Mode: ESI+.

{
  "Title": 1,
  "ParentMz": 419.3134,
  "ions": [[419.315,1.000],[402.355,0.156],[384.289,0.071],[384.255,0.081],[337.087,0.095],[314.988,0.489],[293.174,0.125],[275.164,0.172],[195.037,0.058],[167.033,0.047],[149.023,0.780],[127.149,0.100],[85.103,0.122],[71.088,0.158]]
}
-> Fragment formulas: 293.174 C17H25O4+, 275.164 C17H23O3+, 167.033 C8H7O4+, 149.023 C8H5O3+, 127.149 C9H19+. [M+H]+ of C26H42O4; probably Diisononyl phthalate, CC(C)CCCCCCOC(=O)c1ccccc1C(=O)OCCCCCCC(C)C or a near isomer. Likely class: Benzene and substituted derivatives. Estimated probability 0.82. Retention 531 s.
Possible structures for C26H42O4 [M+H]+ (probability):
- 0.26 Diisononyl phthalate, CC(C)CCCCCCOC(=O)c1ccccc1C(=O)OCCCCCCC(C)C
- 0.07 Bis(3,5,5-trimethylhexyl) phthalate, CC(CCOC(=O)c1ccccc1C(=O)OCCC(C)CC(C)(C)C)CC(C)(C)C
- 0.04 Dinonyl phthalate, CCCCCCCCCOC(=O)c1ccccc1C(=O)OCCCCCCCCC
- 0.63 none of these

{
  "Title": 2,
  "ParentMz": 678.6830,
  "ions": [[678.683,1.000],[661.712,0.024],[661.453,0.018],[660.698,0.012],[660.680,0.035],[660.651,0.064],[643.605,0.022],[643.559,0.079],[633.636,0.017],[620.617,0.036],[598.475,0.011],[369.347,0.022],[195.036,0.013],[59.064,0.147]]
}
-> Reads as inorganic or metal-containing ion. A better scan would help confirm this. Estimated probability 0.78. Retention 533 s.

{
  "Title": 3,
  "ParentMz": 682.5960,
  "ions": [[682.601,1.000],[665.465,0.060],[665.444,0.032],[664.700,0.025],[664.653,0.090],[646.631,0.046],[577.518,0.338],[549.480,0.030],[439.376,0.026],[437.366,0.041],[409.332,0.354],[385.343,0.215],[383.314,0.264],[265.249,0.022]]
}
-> C41H80NO6+; most likely C41H76O6 as [M+NH4]+. No structure assigned. Likely class: Glycerolipids. A better scan would help confirm this. Estimated probability 0.89. Retention 536 s.

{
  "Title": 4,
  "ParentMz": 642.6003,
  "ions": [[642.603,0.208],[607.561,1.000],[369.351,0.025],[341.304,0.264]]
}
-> Composition C39H80NO5+; not identified further. A better scan would help confirm this. Retention 538 s.

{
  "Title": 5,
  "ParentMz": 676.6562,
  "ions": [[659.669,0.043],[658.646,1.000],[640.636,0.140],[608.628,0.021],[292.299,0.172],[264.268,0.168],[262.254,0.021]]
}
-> Composition C44H86NO3+; not identified further. A better scan would help confirm this. Retention 539 s.

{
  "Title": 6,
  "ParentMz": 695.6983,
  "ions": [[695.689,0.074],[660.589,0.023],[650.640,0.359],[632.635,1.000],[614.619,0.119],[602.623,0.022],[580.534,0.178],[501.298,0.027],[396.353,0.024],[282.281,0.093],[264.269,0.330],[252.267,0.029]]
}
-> Fragments: 632.635 C42H82NO2+, 282.281 C18H36NO+, 264.269 C18H34N+. Tentative composition C44H91N2O3+. Estimated probability 0.69. Retention 541 s.

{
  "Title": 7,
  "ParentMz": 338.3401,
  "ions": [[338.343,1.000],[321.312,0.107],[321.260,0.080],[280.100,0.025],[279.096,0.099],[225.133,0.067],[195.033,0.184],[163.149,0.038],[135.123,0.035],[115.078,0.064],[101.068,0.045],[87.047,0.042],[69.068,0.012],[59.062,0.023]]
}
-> Tentative composition C22H44NO+. A better scan would help confirm this. Retention 553 s.

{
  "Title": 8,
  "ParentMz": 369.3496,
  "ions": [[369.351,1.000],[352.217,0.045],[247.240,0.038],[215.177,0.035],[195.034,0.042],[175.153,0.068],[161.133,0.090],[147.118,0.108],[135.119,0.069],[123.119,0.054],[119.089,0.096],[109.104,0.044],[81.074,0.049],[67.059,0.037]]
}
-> Assigned ions: 161.133 C12H17+, 147.118 C11H15+. Composition C27H45+; not identified further. Retention 554 s.

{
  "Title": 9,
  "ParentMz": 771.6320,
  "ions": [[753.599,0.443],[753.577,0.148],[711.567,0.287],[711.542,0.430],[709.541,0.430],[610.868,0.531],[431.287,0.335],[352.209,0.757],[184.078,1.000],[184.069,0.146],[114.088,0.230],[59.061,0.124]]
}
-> Main product ions: 711.567 C42H80O6P+, 59.061 C2H7N2+. Tentative composition C44H88N2O6P+. Retention 555 s.

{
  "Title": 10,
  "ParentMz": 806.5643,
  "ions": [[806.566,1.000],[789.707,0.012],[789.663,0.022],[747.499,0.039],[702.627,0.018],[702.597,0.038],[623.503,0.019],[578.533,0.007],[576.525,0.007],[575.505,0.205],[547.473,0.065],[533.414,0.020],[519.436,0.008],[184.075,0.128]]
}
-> Assigned ions: 575.505 C37H67O4+, 184.075 C12H10NO+. Tentatively the lipid PC 38:6 (C46H80NO8P, [M+H]+). Estimated probability 0.63. Retention 555 s.

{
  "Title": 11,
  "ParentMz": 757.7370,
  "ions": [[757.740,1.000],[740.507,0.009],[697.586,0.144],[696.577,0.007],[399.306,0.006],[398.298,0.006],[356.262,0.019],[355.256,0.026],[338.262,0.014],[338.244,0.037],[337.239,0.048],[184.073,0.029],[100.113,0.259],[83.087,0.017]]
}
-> Fragments with one fitting formula: 100.113 C6H14N+, 83.087 C6H11+. Retention 559 s.

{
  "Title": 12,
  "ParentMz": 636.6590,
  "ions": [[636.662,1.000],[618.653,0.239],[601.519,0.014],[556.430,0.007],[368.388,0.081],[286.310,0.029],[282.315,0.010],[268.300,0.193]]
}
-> Fragment formulas: 618.653 C42H84NO+, 368.388 C24H50NO+, 268.300 C18H38N+. [M+H]+ of C42H85NO2; a weak lead is N-[(2S,3R)-3-hydroxyoctadecan-2-yl]tetracosanamide, CCCCCCCCCCCCCCCCCCCCCCCC(=O)NC(C)C(O)CCCCCCCCCCCCCCC or something close to it. Estimated probability 0.53. Retention 562 s.
Possible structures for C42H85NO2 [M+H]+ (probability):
- 0.53 N-[(2S,3R)-3-hydroxyoctadecan-2-yl]tetracosanamide, CCCCCCCCCCCCCCCCCCCCCCCC(=O)NC(C)C(O)CCCCCCCCCCCCCCC
- 0.05 N-(1-hydroxyoctadecan-2-yl)tetracosanamide, CCCCCCCCCCCCCCCCCCCCCCCC(=O)NC(CO)CCCCCCCCCCCCCCCC
- 0.42 none of these

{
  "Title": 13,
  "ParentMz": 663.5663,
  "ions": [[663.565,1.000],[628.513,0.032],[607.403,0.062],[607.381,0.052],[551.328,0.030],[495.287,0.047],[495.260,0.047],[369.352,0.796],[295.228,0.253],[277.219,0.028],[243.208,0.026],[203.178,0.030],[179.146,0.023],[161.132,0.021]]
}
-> Candidate ion formulas, none certain: C40H75N2O5+ 0.08. Retention 569 s.

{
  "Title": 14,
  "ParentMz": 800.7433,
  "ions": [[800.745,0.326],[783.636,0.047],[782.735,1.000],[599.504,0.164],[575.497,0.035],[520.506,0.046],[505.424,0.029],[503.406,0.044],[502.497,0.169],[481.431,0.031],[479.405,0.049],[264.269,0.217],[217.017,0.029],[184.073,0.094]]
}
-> Assigned ions: 782.735 C52H96NO3+, 502.497 C34H64NO+, 264.269 C18H34N+. C52H98NO4+; most likely C52H97NO4 as [M+H]+. No structure assigned. Estimated probability 0.89. Retention 570 s.
Possible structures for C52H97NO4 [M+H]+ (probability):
- 0.18 CCCCCC=CCC=CCCCCCCCC(=O)OCC(NC(=O)CCCCCCCCCCCCCCC)C(O)C=CCCCCCCCCCCCCC (in silico)
- 0.82 none of these

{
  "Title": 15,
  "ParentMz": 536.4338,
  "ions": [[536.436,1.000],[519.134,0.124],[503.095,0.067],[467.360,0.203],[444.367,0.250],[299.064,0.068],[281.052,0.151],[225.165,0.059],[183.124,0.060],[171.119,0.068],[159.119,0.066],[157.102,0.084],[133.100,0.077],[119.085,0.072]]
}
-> Fragments with one fitting formula: 157.102 C12H13+. Retention 572 s.

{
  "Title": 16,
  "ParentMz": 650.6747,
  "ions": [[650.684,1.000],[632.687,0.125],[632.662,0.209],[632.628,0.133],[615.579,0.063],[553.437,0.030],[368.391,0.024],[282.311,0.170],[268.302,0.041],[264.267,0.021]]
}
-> Tentative composition C43H88NO2+. A better scan would help confirm this. Retention 572 s.

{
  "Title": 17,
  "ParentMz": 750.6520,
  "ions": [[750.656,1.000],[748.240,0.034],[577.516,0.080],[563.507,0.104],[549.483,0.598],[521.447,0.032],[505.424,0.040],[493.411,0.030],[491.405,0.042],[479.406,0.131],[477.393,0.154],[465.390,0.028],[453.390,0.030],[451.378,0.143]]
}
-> Tentative composition C46H88NO6+. A better scan would help confirm this. Retention 573 s.

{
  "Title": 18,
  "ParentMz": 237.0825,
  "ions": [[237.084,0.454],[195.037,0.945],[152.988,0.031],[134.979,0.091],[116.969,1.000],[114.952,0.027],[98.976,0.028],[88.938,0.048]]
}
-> Probably not a sample metabolite as such: calcium adduct ion, CaC8H21O3S+. Estimated probability 0.93. Retention 575 s.

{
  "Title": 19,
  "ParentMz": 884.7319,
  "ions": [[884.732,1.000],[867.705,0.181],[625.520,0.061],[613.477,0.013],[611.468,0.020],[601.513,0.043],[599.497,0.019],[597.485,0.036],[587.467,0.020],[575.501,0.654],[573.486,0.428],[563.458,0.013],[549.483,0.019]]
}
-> Main product ions: 575.501 C37H67O4+, 573.486 C37H65O4+. Tentative composition C55H98NO7+. Retention 576 s.

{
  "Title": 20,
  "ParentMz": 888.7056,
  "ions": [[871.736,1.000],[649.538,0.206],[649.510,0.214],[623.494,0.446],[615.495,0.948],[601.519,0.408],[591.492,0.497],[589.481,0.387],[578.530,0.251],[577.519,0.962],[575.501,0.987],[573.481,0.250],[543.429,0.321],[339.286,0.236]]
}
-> Main product ions: 601.519 C39H69O4+, 589.481 C37H65O5+, 577.519 C37H69O4+, 575.501 C37H67O4+. Composition C57H94NO6+; not identified further. Estimated probability 0.98. Retention 576 s.

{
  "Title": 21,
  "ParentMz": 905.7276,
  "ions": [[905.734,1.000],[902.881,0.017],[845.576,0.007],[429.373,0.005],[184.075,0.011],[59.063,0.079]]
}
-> Tentative composition C57H97N2O6+. Another ion of the same compound would help confirm this. Retention 576 s.

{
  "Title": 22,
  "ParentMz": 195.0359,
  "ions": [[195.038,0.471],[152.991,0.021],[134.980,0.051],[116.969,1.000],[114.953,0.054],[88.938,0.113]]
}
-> Reads as inorganic or metal-containing ion. Estimated probability 0.80. Retention 579 s.

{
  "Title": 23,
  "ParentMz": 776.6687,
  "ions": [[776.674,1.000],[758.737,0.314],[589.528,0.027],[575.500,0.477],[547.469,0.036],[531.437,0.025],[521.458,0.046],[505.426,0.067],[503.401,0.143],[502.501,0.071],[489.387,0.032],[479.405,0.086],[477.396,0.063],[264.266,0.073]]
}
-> Tentative composition C48H90NO6+. A better scan would help confirm this. Retention 580 s.

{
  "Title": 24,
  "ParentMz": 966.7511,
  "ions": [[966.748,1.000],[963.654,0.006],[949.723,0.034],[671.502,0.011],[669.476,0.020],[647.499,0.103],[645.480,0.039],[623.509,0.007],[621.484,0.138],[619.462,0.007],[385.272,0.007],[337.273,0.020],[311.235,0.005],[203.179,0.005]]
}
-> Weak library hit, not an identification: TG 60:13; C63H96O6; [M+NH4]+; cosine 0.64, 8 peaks. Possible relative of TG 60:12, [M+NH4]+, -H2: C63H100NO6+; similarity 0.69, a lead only. Retention 584 s.

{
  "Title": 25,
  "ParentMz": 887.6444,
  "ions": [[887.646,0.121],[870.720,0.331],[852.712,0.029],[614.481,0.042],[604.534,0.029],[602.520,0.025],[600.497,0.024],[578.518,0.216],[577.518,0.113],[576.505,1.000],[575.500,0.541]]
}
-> Tentative composition C55H92KO6+. Retention 588 s.

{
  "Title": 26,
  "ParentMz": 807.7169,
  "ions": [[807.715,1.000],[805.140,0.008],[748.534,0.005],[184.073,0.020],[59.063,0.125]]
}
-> Tentative composition C49H95N2O6+. Another ion of the same compound would help confirm this. Retention 590 s.

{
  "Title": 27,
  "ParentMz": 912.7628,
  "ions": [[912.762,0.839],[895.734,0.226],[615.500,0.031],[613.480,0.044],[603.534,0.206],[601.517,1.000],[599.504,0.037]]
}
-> Main product ions: 613.480 C39H65O5+, 603.534 C39H71O4+, 601.517 C39H69O4+. Tentative composition C57H102NO7+. Retention 591 s.

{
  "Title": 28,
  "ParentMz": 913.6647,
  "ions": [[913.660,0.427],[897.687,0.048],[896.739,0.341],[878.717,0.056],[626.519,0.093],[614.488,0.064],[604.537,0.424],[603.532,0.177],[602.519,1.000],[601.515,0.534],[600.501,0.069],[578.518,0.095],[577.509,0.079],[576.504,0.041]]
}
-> Tentative composition C57H94KO6+. Retention 593 s.

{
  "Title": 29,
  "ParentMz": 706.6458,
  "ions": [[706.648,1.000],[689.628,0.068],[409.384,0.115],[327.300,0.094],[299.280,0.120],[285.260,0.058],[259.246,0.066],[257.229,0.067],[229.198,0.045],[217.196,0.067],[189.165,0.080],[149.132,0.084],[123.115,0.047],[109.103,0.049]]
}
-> Precursor loses NH3 to 689.628. Retention 600 s.

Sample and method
Organism or sample type: Homo sapiens
Study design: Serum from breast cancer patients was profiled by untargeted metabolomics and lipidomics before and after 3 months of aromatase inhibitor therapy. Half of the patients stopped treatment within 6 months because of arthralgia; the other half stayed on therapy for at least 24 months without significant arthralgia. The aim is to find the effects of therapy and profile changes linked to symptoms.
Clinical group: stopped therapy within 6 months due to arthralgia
Treatment: aromatase inhibitor therapy
Material: serum
Method: positive mode
Time: 3 months
Data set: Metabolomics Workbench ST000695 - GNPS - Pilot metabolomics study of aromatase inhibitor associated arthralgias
